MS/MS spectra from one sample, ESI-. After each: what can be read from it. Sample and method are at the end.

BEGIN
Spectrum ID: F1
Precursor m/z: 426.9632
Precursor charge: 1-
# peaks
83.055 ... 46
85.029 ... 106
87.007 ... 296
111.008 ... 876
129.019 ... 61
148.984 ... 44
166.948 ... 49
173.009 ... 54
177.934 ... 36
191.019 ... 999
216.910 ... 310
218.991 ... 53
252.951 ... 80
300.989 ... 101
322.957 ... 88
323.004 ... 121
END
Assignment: No formula scored well. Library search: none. The spectrum may be mixed. Elutes at 2.1 min. Energy setting: 40.

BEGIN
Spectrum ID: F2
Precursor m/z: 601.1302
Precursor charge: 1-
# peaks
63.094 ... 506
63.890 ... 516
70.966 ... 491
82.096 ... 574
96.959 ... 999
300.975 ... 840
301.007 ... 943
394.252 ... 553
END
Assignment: Likely inorganic or metal-containing ion. A better scan would help confirm this. Confidence 0.78. Elutes at 2.1 min. Energy setting: 40.

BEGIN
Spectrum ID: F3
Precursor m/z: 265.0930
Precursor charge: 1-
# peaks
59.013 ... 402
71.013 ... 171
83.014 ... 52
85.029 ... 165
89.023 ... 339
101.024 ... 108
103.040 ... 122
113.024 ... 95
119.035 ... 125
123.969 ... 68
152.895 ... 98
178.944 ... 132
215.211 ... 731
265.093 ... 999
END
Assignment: Mass differences fit C6H10O4 to 119.035, C6H10O5 to 103.040, C6H12O6 to 85.029. No formula scored well. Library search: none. Elutes at 2.1 min. Energy setting: 40.

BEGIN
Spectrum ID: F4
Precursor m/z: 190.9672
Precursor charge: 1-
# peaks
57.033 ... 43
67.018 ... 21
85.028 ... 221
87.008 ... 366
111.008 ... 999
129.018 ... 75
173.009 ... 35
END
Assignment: No formula scored well. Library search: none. The spectrum may be mixed. Elutes at 2.1 min. Energy setting: 40.

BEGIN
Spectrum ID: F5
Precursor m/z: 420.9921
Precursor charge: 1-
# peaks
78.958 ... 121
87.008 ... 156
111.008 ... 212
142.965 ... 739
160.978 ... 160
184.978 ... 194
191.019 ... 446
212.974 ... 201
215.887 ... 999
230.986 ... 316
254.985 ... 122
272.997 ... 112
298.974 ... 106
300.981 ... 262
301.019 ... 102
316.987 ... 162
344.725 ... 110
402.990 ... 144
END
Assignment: No formula scored well. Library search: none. Elutes at 2.1 min. Energy setting: 40.

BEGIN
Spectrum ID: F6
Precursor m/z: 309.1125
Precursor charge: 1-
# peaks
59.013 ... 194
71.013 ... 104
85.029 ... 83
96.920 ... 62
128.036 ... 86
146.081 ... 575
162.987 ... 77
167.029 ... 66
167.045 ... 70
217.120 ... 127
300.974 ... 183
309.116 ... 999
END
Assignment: No formula scored well. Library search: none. The spectrum may be mixed. Elutes at 2.2 min. Energy setting: 40.

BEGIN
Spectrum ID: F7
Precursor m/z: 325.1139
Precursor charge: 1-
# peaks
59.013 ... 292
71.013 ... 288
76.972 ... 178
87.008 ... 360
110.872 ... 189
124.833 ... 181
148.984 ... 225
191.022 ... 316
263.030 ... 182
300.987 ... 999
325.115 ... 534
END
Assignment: No formula scored well. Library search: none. Elutes at 2.2 min. Energy setting: 40.

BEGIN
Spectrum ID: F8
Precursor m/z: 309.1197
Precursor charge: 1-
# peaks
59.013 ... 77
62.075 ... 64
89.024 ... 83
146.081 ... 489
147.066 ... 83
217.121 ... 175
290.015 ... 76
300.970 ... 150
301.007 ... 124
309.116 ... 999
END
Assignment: No formula scored well. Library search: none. The spectrum may be mixed. Elutes at 2.2 min. Energy setting: 40.

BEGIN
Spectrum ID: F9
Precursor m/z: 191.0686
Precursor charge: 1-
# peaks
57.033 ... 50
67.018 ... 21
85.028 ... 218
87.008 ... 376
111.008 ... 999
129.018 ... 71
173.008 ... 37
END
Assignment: Ion formula probably C6H11N2O5-. Confidence 0.80. The spectrum may be mixed. Elutes at 2.2 min. Energy setting: 40.
Annotated peaks: 129.018 C5H5O4- (loss of CH6N2O) | 111.008 C5H3O3- (loss of CH8N2O2) | 87.008 C3H3O3- (loss of C3H8N2O2) | 85.028 C4H5O2- (loss of C2H6N2O3) | 57.033 C3H5O- (loss of C3H6N2O4)

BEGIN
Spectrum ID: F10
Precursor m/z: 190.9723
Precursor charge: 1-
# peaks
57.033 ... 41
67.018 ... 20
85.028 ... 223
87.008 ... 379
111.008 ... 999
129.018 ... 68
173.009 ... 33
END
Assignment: No formula scored well. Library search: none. The spectrum may be mixed. Elutes at 2.2 min. Energy setting: 40.

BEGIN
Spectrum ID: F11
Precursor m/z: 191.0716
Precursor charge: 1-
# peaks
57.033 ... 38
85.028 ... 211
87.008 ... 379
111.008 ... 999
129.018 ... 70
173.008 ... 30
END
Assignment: Ranked ion formulas (unconfirmed): C11H11O3-, score 0.95. Top candidate: [M-H]- of C11H12O3. Assuming C11H11O3-: fragments: 111.008 C5H3O3-, 87.008 C3H3O3-, 85.028 C4H5O2-. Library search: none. The spectrum may be mixed. Elutes at 2.2 min. Energy setting: 40.

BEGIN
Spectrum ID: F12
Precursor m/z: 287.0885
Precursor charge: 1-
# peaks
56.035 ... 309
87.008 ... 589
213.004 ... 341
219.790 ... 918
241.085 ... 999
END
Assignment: Ion formula probably C11H15N2O7-. A better scan would help confirm this. Elutes at 2.2 min. Energy setting: 40.

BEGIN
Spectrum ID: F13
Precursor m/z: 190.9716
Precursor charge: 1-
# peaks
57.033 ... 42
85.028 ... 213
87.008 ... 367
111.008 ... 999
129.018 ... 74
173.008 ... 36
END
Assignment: No formula scored well. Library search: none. The spectrum may be mixed. Elutes at 2.2 min. Energy setting: 40.

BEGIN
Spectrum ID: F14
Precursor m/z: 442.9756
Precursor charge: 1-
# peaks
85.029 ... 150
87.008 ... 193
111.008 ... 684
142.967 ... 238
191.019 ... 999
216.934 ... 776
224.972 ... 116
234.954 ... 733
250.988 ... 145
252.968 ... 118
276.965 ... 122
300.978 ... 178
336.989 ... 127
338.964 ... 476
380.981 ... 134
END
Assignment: No formula scored well. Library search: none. Elutes at 2.2 min. Energy setting: 40.

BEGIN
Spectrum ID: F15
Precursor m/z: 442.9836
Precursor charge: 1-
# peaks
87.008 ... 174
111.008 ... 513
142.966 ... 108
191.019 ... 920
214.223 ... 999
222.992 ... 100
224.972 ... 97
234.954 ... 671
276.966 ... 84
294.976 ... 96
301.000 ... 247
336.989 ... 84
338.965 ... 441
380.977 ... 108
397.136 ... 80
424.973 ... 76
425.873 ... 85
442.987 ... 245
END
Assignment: No formula scored well. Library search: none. The spectrum may be mixed. Elutes at 2.2 min. Energy setting: 40.

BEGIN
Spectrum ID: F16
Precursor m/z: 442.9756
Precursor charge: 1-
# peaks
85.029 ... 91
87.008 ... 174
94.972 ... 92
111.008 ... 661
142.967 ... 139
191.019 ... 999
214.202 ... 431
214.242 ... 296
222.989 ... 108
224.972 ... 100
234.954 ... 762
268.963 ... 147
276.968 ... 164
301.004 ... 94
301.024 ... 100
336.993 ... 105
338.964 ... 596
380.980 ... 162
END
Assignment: No formula scored well. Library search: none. Elutes at 2.2 min. Energy setting: 40.

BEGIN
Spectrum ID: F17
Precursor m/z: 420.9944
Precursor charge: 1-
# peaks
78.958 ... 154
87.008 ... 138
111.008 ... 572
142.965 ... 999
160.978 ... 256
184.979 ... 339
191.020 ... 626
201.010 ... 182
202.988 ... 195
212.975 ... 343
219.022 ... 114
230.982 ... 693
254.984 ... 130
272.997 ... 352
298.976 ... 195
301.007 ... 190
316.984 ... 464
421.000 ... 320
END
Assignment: No formula scored well. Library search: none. Elutes at 2.2 min. Energy setting: 40.

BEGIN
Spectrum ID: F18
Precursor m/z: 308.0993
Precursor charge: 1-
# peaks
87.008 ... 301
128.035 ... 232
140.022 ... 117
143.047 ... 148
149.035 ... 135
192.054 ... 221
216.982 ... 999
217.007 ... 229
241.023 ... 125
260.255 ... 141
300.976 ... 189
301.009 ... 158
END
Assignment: Ion formula probably C11H18NO9-. A better scan would help confirm this. Much of the strong signal is not assigned to this ion. Elutes at 2.2 min. Energy setting: 40.

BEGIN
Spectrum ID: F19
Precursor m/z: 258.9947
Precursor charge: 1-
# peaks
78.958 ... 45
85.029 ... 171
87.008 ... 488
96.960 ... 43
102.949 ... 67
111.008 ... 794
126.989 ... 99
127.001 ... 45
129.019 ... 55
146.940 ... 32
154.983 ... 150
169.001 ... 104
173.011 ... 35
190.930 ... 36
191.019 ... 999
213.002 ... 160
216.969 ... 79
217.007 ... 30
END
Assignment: No formula scored well. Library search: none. The spectrum may be mixed. Elutes at 2.2 min. Energy setting: 40.

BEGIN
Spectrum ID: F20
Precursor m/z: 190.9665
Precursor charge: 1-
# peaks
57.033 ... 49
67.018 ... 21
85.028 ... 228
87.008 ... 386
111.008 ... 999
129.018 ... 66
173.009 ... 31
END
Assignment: Composition C5H3O6S-; not identified further. A better scan would help confirm this. Confidence 0.92. The spectrum may be mixed. Elutes at 2.2 min. Energy setting: 40.
Annotated peaks: 111.008 C5H3O3- (loss of SO3) | 87.008 C3H3O3- (loss of C2O3S)

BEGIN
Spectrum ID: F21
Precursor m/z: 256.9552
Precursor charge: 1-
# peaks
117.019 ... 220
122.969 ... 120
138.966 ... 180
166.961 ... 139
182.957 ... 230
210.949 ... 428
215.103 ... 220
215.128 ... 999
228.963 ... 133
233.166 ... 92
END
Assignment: Likely inorganic or metal-containing ion. A better scan would help confirm this. Confidence 0.78. Elutes at 2.2 min. Energy setting: 40.

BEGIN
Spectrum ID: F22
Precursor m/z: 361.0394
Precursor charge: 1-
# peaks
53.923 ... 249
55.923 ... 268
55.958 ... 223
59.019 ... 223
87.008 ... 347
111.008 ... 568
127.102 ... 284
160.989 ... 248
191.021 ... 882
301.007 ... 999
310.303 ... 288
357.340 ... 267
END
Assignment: No formula scored well. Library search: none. Elutes at 2.2 min. Energy setting: 40.

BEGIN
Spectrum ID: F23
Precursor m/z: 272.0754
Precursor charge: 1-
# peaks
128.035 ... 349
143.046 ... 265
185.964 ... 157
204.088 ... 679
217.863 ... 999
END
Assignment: Ion formula probably C9H15NNaO7-. This ion alone may not settle the call. Elutes at 2.2 min. Energy setting: 40.

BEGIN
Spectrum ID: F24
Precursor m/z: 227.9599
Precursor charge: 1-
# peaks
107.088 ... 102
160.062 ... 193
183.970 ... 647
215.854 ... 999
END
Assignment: Likely inorganic or metal-containing ion. Confidence 0.65. Elutes at 2.2 min. Energy setting: 40.

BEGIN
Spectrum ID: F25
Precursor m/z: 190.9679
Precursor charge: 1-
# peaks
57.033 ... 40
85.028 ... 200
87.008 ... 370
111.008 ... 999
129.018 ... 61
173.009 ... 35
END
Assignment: No formula scored well. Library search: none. The spectrum may be mixed. Elutes at 2.3 min. Energy setting: 40.

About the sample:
Organism: Triticum aestivum
Mass spectrometer: Thermo Q Exactive HF-X Orbitrap
Study design: Two high-quality wheat cultivars with different processing quality were compared by untargeted metabolomics of mature grains. The design compares cultivar ZM7698 with ZM22 (the control), with six replicates each, in positive and negative ionisation modes.
Preparation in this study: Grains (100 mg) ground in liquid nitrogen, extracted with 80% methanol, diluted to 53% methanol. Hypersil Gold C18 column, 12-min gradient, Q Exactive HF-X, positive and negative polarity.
Extract: 80% methanol
Material: grain
Method: negative polarity, C18
Strain: Zhoumai 22
Project: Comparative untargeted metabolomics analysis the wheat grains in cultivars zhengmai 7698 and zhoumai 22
